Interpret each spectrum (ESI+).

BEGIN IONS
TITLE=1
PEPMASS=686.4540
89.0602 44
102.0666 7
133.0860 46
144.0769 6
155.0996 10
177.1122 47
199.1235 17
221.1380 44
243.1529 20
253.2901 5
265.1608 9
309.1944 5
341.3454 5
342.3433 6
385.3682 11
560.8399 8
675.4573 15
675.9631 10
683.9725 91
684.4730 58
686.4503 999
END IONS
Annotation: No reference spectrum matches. Formula: undetermined. Small ions: 133.0860 C6H13O3+, 89.0602 C4H9O2+. Often a marker: 133.0860 (polyethylene glycol unit), 89.0602 (polyethylene glycol unit); isomers are possible. tR 7.9 min.

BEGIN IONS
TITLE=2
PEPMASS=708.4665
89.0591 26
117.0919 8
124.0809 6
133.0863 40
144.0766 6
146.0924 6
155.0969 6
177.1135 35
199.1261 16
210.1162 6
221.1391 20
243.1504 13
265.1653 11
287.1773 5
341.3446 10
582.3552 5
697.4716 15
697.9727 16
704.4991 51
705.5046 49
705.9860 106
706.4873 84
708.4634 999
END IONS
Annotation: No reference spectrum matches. Formula: undetermined. Small ions: 144.0766 C5H10N3O2+, 133.0863 C6H13O3+, 89.0591 C4H9O2+. Often a marker: 133.0863 (polyethylene glycol unit), 89.0591 (polyethylene glycol unit); isomers are possible. tR 7.9 min.

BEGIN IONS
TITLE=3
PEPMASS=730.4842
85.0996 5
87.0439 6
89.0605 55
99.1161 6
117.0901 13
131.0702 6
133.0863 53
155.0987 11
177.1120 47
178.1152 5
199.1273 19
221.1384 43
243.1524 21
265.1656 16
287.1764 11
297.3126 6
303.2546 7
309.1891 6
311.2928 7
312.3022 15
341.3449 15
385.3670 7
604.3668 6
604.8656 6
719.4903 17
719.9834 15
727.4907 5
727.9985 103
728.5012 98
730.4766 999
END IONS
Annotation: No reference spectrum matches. Formula: undetermined. Small ions: 133.0863 C6H13O3+, 131.0702 C6H11O3+, 99.1161 C7H15+, 87.0439 C4H7O2+. Often a marker: 133.0863 (polyethylene glycol unit); isomers are possible. tR 7.9 min.

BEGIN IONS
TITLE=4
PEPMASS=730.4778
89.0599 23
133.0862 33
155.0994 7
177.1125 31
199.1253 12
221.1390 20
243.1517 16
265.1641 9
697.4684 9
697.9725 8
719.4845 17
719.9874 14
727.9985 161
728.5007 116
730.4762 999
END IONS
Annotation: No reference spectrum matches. Formula: undetermined. Small ions: 133.0862 C6H13O3+, 89.0599 C4H9O2+. Often a marker: 133.0862 (polyethylene glycol unit); isomers are possible. tR 7.9 min.

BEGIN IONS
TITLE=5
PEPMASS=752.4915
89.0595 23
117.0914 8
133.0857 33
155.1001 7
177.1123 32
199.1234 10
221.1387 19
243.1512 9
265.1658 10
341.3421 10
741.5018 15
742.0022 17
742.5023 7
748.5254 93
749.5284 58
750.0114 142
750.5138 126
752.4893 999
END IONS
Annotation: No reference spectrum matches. Formula: undetermined. Small ions: 133.0857 C6H13O3+, 117.0914 C6H13O2+, 89.0595 C4H9O2+. Often a marker: 133.0857 (polyethylene glycol unit), 89.0595 (polyethylene glycol unit); isomers are possible. tR 7.9 min.

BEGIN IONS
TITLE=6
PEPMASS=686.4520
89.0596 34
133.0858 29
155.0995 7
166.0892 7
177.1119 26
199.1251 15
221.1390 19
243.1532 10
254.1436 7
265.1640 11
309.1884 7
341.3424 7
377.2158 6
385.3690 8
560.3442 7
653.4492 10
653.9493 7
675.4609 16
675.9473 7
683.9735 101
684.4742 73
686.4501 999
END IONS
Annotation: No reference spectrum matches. Formula: undetermined. Small ions: 133.0858 C6H13O3+, 89.0596 C4H9O2+. Often a marker: 133.0858 (polyethylene glycol unit), 89.0596 (polyethylene glycol unit); isomers are possible. tR 7.9 min.

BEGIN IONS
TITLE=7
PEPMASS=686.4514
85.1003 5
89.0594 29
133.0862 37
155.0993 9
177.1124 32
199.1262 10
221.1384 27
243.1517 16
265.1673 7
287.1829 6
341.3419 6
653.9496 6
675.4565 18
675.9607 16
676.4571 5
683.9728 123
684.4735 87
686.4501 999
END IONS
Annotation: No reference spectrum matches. Formula: undetermined. Small ions: 133.0862 C6H13O3+, 89.0594 C4H9O2+. Often a marker: 133.0862 (polyethylene glycol unit), 89.0594 (polyethylene glycol unit); isomers are possible. tR 7.9 min.

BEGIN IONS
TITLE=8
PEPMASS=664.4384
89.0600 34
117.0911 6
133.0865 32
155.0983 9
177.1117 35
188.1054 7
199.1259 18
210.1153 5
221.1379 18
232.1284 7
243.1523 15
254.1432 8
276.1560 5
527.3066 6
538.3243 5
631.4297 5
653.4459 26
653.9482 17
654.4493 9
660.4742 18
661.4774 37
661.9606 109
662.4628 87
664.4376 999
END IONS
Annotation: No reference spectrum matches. Formula: undetermined. Small ions: 117.0911 C6H13O2+, 89.0600 C4H9O2+. Often a marker: 89.0600 (polyethylene glycol unit); isomers are possible. tR 8.0 min.

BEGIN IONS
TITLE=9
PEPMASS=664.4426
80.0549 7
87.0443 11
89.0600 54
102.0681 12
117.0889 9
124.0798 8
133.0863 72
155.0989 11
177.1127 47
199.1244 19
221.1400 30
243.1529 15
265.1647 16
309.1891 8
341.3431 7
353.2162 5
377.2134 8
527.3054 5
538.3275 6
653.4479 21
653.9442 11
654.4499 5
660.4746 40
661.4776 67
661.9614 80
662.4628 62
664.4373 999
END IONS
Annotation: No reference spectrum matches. Formula: undetermined. Small ions: 133.0863 C6H13O3+, 89.0600 C4H9O2+, 87.0443 C4H7O2+. Often a marker: 133.0863 (polyethylene glycol unit), 89.0600 (polyethylene glycol unit); isomers are possible. tR 7.9 min.

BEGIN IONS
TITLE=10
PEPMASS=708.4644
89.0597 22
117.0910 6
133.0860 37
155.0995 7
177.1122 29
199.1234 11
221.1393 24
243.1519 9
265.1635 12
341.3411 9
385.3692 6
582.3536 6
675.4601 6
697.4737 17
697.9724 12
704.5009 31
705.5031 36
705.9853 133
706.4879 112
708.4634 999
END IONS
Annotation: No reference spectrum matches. Formula: undetermined. Small ions: 133.0860 C6H13O3+, 89.0597 C4H9O2+. Often a marker: 133.0860 (polyethylene glycol unit), 89.0597 (polyethylene glycol unit); isomers are possible. tR 7.9 min.

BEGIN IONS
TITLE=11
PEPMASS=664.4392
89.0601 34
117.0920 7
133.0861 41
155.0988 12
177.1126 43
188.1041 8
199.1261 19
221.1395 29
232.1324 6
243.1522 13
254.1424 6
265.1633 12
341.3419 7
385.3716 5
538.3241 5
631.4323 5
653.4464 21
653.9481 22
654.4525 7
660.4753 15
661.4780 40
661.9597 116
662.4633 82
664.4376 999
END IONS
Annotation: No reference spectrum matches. Formula: undetermined. Small ions: 133.0861 C6H13O3+, 89.0601 C4H9O2+. Often a marker: 133.0861 (polyethylene glycol unit), 89.0601 (polyethylene glycol unit); isomers are possible. tR 7.9 min.

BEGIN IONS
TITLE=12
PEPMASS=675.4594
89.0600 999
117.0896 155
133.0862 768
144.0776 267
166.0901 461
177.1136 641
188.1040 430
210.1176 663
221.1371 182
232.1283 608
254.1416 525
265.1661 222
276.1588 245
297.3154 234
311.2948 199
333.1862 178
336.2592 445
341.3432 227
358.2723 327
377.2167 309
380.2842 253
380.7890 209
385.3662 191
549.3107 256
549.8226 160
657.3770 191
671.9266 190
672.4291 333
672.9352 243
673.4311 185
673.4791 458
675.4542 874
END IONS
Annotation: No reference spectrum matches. Formula: undetermined. Small ions: 133.0862 C6H13O3+, 89.0600 C4H9O2+. Often a marker: 133.0862 (polyethylene glycol unit), 89.0600 (polyethylene glycol unit); isomers are possible. tR 7.9 min.

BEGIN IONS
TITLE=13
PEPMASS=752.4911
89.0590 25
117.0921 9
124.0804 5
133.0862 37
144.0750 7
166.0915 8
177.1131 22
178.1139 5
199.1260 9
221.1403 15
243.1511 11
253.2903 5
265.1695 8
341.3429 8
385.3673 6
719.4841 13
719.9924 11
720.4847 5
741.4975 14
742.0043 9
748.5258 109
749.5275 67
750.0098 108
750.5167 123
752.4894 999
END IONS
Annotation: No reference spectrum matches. Formula: undetermined. Small ions: 133.0862 C6H13O3+, 89.0590 C4H9O2+. Often a marker: 133.0862 (polyethylene glycol unit), 89.0590 (polyethylene glycol unit); isomers are possible. tR 7.9 min.

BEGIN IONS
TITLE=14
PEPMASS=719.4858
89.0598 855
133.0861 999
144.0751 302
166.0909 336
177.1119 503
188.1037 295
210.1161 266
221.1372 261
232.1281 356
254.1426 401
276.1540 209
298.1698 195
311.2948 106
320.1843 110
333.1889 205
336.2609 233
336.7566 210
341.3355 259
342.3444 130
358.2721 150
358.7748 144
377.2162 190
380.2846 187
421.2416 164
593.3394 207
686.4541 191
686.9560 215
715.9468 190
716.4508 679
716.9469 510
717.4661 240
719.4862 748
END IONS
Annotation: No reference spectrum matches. Formula: undetermined. Small ions: 133.0861 C6H13O3+, 89.0598 C4H9O2+. Often a marker: 133.0861 (polyethylene glycol unit), 89.0598 (polyethylene glycol unit); isomers are possible. tR 7.9 min.

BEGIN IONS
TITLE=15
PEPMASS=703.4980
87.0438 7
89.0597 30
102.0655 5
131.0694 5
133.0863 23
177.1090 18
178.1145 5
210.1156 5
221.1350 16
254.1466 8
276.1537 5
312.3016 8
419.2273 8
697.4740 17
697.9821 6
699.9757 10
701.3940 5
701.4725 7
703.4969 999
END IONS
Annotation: Ion formula probably C36H72NaO11+. A better scan would help confirm this. tR 7.9 min.

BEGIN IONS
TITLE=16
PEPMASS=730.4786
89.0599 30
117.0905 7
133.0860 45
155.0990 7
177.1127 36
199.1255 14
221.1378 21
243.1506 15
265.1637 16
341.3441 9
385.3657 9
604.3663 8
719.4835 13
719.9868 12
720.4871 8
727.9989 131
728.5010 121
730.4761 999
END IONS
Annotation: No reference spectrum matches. Formula: undetermined. Small ions: 133.0860 C6H13O3+, 89.0599 C4H9O2+. Often a marker: 133.0860 (polyethylene glycol unit), 89.0599 (polyethylene glycol unit); isomers are possible. tR 7.9 min.
